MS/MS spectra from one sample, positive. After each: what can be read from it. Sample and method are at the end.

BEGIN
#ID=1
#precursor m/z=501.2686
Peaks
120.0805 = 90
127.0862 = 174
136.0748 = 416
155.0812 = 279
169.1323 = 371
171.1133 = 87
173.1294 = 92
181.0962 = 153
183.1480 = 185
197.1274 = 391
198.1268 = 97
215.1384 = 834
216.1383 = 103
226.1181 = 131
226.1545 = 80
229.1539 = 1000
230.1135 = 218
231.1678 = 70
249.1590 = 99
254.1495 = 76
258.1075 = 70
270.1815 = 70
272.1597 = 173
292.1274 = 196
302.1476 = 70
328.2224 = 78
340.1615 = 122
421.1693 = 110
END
Low-mass fragments fit 155.0812 C7H11N2O2+, 136.0748 C8H10NO+, 127.0862 C6H11N2O+, 120.0805 C8H10N+. Retention 281 s.

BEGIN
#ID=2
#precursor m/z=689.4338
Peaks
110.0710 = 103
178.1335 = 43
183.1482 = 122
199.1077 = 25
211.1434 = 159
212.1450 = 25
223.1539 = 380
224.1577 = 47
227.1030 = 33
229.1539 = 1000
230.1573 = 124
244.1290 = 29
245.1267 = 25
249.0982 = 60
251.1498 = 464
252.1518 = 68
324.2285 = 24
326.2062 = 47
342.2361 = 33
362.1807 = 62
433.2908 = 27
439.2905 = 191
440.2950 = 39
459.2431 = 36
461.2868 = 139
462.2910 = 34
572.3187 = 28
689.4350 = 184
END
[M+H]+ of C34H56N8O7; a weak lead is CC(C)CC(NC(=O)C1CCCN1C(=O)C(CC(C)C)NC(=O)C1CCCN1C(=O)C(CC(C)C)NC(=O)C(N)Cc1cnc[nH]1)C(=O)O or something close to it. Estimated probability 0.51. Retention 282 s.
Ranked candidates for C34H56N8O7 [M+H]+: CC(C)CC(NC(=O)C1CCCN1C(=O)C(CC(C)C)NC(=O)C1CCCN1C(=O)C(CC(C)C)NC(=O)C(N)Cc1cnc[nH]1)C(=O)O: 31% | CC(C)CC(N)C(=O)NC(Cc1cnc[nH]1)C(=O)NC(CC(C)C)C(=O)N1CCCC1C(=O)NC(CC(C)C)C(=O)N1CCCC1C(=O)O: 4% | not listed: 65%
Annotated peaks: 689.4350: precursor | 362.1807: C17H24N5O4+ | 326.2062: C16H28N3O4+ | 251.1498: C12H19N4O2+ | 229.1539: C11H21N2O3+ | 211.1434: C11H19N2O2+ | 183.1482: C10H19N2O+ | 178.1335: C10H16N3+ | 110.0710: C5H8N3+

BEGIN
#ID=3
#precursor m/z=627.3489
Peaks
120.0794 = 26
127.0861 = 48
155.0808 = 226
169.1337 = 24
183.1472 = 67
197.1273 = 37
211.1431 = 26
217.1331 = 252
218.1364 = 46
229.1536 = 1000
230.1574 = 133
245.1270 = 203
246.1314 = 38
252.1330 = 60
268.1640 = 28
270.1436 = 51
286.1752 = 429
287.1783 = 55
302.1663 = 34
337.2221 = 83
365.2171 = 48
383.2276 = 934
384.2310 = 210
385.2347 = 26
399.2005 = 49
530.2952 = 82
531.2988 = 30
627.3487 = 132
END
Likely Isoleucine, L-prolyl-phenylalanyl-prolylglycyl-prolyl-, CCC(C)C(NC(=O)C1CCCN1C(=O)CNC(=O)C1CCCN1C(=O)C(Cc1ccccc1)NC(=O)C1CCCN1)C(=O)O or a close isomer (C32H46N6O7, [M+H]+). Estimated probability 0.71. Retention 285 s.
Ranked candidates for C32H46N6O7 [M+H]+: Isoleucine, L-prolyl-phenylalanyl-prolylglycyl-prolyl-, CCC(C)C(NC(=O)C1CCCN1C(=O)CNC(=O)C1CCCN1C(=O)C(Cc1ccccc1)NC(=O)C1CCCN1)C(=O)O: 71% | CC(C)CC(NC(=O)C1CCCN1C(=O)CNC(=O)C1CCCN1C(=O)C(Cc1ccccc1)NC(=O)C1CCCN1)C(=O)O (in silico): 3% | not listed: 26%
Annotated peaks: 627.3487: precursor | 530.2952: C27H40N5O6+ loss of C5H7NO | 399.2005: C21H27N4O4+ | 383.2276: C18H31N4O5+ | 365.2171: C18H29N4O4+ | 337.2221: C17H29N4O3+ | 286.1752: C13H24N3O4+ | 270.1436: C12H20N3O4+ | 252.1330: C12H18N3O3+ | 245.1270: C14H17N2O2+ | 229.1536: C11H21N2O3+ | 217.1331: C13H17N2O+ | 155.0808: C7H11N2O2+ | 127.0861: C6H11N2O+

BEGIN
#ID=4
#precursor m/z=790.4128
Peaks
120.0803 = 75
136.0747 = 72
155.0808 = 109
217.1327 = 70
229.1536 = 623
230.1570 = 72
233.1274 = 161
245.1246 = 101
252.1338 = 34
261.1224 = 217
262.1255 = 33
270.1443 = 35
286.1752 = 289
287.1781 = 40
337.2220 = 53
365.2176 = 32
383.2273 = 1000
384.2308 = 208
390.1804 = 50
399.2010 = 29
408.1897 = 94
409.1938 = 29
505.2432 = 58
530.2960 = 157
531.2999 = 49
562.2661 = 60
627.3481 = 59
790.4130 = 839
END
Likely CCC(C)C(NC(=O)C1CCCN1C(=O)CNC(=O)C1CCCN1C(=O)C(Cc1ccccc1)NC(=O)C1CCCN1C(=O)C(N)Cc1ccc(O)cc1)C(=O)O or a close isomer (C41H55N7O9, [M+H]+). Estimated probability 0.73. Retention 297 s.
Ranked candidates for C41H55N7O9 [M+H]+: CCC(C)C(NC(=O)C1CCCN1C(=O)CNC(=O)C1CCCN1C(=O)C(Cc1ccccc1)NC(=O)C1CCCN1C(=O)C(N)Cc1ccc(O)cc1)C(=O)O: 73% | not listed: 27%
Annotated peaks: 790.4130: precursor | 627.3481: C32H47N6O7+ loss of C9H9NO2 | 530.2960: C27H40N5O6+ | 505.2432: C28H33N4O5+ | 408.1897: C23H26N3O4+ | 390.1804: C23H24N3O3+ | 337.2220: C17H29N4O3+ | 286.1752: C13H24N3O4+ | 261.1224: C14H17N2O3+ | 233.1274: C13H17N2O2+ | 229.1536: C11H21N2O3+ | 217.1327: C13H17N2O+ | 155.0808: C7H11N2O2+ | 136.0747: C8H10NO+ | 120.0803: C8H10N+

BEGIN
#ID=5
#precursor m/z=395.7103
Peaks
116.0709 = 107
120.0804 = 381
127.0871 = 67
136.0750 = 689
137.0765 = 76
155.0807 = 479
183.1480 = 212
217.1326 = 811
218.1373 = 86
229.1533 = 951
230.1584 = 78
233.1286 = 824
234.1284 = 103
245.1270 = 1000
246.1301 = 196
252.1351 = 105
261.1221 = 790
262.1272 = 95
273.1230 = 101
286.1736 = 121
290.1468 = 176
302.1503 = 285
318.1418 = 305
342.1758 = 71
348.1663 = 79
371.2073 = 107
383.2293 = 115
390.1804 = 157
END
Low-mass fragments fit 155.0807 C7H11N2O2+, 136.0750 C8H10NO+, 120.0804 C8H10N+. Retention 299 s.

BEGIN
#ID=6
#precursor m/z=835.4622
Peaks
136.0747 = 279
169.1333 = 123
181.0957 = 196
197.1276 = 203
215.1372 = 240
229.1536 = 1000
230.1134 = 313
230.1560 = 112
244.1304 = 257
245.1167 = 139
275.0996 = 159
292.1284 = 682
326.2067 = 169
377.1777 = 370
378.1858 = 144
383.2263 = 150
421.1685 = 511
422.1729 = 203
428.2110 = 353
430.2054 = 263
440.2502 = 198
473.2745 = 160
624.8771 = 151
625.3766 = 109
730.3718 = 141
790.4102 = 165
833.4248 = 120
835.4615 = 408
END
Low-mass fragments fit 169.1333 C9H17N2O+, 136.0747 C8H10NO+. Retention 299 s.

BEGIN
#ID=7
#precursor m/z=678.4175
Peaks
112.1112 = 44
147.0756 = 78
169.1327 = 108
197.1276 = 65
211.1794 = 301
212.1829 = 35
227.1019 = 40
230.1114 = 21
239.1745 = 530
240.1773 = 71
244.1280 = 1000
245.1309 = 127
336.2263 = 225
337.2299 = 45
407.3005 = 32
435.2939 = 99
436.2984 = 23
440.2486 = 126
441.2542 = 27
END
Ion formula probably C33H56N7O8+. Estimated probability 0.56. Retention 301 s.
Annotated peaks: 440.2486: C20H34N5O6+ | 336.2263: C18H30N3O3+ | 244.1280: C10H18N3O4+ | 239.1745: C13H23N2O2+ | 211.1794: C12H23N2O+ | 197.1276: C10H17N2O2+ | 169.1327: C9H17N2O+ | 147.0756: C5H11N2O3+ | 112.1112: C7H14N+

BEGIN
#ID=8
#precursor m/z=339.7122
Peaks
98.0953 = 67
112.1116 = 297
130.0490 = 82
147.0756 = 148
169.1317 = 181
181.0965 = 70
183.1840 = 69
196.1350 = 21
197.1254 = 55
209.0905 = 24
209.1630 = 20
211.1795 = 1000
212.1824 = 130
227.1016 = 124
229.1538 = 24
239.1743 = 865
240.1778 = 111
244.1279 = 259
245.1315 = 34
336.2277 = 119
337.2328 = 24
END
Low-mass fragments fit 130.0490 C5H8NO3+, 112.1116 C7H14N+. Retention 301 s.

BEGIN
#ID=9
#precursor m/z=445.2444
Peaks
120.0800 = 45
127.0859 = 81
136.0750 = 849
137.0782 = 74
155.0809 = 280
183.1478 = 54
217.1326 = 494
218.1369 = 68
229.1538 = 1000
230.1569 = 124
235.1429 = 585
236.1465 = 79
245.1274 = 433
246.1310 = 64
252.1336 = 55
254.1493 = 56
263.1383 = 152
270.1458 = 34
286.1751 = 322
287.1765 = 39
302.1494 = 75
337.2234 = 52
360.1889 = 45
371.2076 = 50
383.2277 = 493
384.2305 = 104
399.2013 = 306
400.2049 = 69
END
Neutral losses: C2H6O to 399.2013. Low-mass fragments fit 155.0809 C7H11N2O2+, 136.0750 C8H10NO+, 127.0859 C6H11N2O+. Retention 305 s.

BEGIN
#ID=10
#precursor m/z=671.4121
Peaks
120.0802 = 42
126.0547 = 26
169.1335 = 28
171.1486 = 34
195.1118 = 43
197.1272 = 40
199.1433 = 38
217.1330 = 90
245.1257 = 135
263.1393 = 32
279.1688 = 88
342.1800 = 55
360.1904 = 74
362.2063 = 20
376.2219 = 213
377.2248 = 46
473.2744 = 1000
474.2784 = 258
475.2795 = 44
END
[M+H]+ of C35H54N6O7; a weak lead is CC(C)CC(NC(=O)C(Cc1ccccc1)NC(=O)C1CCCN1C(=O)C1CCCN1C(=O)C(NC(=O)C(N)C(C)C)C(C)C)C(=O)O or something close to it. Estimated probability 0.58. Retention 308 s.
Ranked candidates for C35H54N6O7 [M+H]+: CC(C)CC(NC(=O)C(Cc1ccccc1)NC(=O)C1CCCN1C(=O)C1CCCN1C(=O)C(NC(=O)C(N)C(C)C)C(C)C)C(=O)O: 58% | CCC(C)C(NC(=O)C(Cc1ccccc1)NC(=O)C1CCCN1C(=O)C1CCCN1C(=O)C(NC(=O)C(N)C(C)C)C(C)C)C(=O)O (in silico): 5% | not listed: 37%
Annotated peaks: 473.2744: C25H37N4O5+ loss of C10H18N2O2 | 376.2219: C20H30N3O4+ | 360.1904: C19H26N3O4+ | 342.1800: C19H24N3O3+ | 279.1688: C15H23N2O3+ | 217.1330: C13H17N2O+ | 195.1118: C10H15N2O2+ | 120.0802: C8H10N+

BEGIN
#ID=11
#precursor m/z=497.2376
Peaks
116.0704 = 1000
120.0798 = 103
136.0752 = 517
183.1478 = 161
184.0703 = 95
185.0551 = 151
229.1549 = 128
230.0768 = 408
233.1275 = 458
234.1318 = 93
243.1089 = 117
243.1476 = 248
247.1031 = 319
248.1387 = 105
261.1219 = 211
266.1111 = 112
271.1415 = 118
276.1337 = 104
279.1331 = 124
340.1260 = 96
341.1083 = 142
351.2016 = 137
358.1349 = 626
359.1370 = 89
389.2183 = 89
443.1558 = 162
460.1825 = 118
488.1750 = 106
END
Low-mass fragments fit 136.0752 C8H10NO+, 120.0798 C8H10N+, 116.0704 C5H10NO2+. Retention 309 s.

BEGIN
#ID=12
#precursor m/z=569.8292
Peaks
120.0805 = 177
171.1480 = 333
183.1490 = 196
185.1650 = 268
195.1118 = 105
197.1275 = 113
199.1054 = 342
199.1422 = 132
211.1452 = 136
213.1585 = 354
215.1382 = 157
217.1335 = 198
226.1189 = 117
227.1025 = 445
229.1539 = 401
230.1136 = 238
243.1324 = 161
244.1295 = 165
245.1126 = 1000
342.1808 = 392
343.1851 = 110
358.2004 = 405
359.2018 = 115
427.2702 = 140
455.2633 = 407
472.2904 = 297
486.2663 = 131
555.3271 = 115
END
Low-mass fragments fit 120.0805 C8H10N+. Retention 311 s.

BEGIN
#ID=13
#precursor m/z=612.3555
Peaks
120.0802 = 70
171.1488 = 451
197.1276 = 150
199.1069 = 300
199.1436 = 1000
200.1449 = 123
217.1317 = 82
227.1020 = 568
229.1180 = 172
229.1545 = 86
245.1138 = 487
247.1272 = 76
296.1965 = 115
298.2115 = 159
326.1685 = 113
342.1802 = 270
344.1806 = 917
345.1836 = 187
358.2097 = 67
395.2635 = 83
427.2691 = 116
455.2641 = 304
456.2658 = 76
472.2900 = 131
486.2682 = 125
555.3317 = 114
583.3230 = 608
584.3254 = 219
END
Low-mass fragments fit 171.1488 C9H19N2O+, 120.0802 C8H10N+. Retention 313 s.

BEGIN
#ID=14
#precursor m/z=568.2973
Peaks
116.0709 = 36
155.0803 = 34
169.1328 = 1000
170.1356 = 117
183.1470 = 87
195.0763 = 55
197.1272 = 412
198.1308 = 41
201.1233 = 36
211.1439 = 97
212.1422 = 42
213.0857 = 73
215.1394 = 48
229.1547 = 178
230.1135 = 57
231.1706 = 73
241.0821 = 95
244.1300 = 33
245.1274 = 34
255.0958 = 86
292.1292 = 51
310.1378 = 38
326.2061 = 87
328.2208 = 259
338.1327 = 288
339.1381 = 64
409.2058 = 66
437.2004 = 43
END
C26H42N5O9+; most likely C26H41N5O9 as [M+H]+. No structure assigned. Class: Polypeptides. Estimated probability 0.80. Retention 318 s.
Annotated peaks: 437.2004: C20H29N4O7+ loss of C6H13NO2 | 409.2058: C19H29N4O6+ loss of C7H13NO3 | 338.1327: C15H20N3O6+ | 328.2208: C16H30N3O4+ | 326.2061: C16H28N3O4+ | 255.0958: C11H15N2O5+ | 230.1135: C9H16N3O4+ | 229.1547: C11H21N2O3+ | 213.0857: C9H13N2O4+ | 212.1422: C15H18N+ | 211.1439: C11H19N2O2+ | 197.1272: C10H17N2O2+ | 195.0763: C9H11N2O3+ | 169.1328: C9H17N2O+

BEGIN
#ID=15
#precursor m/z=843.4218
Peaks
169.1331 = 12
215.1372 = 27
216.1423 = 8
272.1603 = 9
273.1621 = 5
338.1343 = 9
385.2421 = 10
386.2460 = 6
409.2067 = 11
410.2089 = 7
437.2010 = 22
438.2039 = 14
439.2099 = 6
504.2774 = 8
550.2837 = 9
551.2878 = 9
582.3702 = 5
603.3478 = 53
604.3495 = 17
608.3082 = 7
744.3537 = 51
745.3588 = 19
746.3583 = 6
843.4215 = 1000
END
C38H60N8NaO12+; most likely C38H60N8O12 as [M+Na]+. No structure assigned. This ion alone may not settle the call. Estimated probability 0.77. Retention 328 s.
Annotated peaks: 843.4215: precursor | 744.3537: C35H50N7O11+ loss of C3H10NNaO | 169.1331: C9H17N2O+

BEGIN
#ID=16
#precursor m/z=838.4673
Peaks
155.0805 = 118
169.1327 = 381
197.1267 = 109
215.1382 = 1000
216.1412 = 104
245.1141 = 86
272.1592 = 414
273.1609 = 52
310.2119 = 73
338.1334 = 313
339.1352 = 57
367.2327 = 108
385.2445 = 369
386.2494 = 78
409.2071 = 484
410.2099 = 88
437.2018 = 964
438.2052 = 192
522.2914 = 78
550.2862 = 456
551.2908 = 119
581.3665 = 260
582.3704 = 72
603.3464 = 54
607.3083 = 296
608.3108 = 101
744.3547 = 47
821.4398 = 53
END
Low-mass fragments fit 169.1327 C9H17N2O+, 155.0805 C7H11N2O2+. Retention 330 s.

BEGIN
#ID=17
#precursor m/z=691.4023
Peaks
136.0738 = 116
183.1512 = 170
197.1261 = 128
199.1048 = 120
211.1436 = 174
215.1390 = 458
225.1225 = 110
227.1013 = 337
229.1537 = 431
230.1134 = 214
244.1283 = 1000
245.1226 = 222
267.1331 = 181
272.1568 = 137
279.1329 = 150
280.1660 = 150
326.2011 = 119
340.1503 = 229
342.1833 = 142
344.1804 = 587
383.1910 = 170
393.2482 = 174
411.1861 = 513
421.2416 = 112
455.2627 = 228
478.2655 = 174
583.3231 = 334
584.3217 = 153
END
Unknown. Retention 332 s.

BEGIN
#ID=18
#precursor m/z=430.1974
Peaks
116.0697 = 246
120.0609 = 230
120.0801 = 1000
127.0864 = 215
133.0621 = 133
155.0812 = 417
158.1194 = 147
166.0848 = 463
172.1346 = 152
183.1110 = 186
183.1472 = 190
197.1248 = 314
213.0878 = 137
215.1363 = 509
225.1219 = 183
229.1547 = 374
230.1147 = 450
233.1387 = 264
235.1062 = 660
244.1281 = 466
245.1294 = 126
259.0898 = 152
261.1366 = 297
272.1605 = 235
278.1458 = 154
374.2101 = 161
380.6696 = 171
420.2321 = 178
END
Low-mass fragments fit 155.0812 C7H11N2O2+, 127.0864 C6H11N2O+, 120.0801 C8H10N+, 116.0697 C5H10NO2+. Retention 332 s.

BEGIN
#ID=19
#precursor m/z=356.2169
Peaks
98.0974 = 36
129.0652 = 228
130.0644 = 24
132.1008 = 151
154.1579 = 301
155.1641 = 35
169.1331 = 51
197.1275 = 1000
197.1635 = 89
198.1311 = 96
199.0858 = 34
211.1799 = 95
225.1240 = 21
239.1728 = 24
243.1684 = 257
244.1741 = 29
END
Ion formula probably C17H30N3O5+. Estimated probability 0.66. Retention 334 s.
Annotated peaks: 243.1684: C12H23N2O3+ loss of C5H7NO2 | 211.1799: C12H23N2O+ loss of C5H7NO4 | 197.1635: C11H21N2O+ loss of C6H9NO4 | 197.1275: C10H17N2O2+ loss of C7H13NO3 | 169.1331: C9H17N2O+ loss of C8H13NO4 | 154.1579: C10H20N+ | 132.1008: C6H14NO2+ | 129.0652: C5H9N2O2+

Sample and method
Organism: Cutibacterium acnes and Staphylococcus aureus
Acquired on: maXis
Study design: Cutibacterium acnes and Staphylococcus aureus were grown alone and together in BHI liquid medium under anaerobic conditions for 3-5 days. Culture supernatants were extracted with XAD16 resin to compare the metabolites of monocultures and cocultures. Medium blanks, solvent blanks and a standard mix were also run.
Run details: treatment: coculture; strain: KPA171202 and JE2; material: culture supernatant XAD16 extract; setting: anaerobic culture; medium: BHI liquid medium; method: C18 reversed phase, ESI positive, maXis Q-TOF
Data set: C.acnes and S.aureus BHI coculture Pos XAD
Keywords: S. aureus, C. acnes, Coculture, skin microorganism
